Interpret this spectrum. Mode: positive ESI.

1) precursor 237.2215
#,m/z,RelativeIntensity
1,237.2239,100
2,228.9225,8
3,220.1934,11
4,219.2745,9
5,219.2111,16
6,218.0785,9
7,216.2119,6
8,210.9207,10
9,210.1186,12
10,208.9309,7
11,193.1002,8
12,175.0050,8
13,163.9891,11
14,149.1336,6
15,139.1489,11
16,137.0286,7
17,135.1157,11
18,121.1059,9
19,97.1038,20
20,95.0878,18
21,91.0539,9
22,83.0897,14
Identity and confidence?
Neutral losses: H2O to 219.2111. By mass alone: 139.1489 C10H19+. Retention 596 s.

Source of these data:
Organism: Mus musculus
Instrument: Bruker impact HD (Q-TOF)
Study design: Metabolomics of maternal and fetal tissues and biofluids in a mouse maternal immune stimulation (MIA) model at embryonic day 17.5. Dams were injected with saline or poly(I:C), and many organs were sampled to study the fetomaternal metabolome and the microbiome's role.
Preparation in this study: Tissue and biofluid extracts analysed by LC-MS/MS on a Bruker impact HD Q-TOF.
Treatment: saline (vehicle control)
Material: colon
Time: embryonic day 17.5
Project: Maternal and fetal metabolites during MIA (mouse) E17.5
Tags: Microbiome, pregnancy, fetomaternal
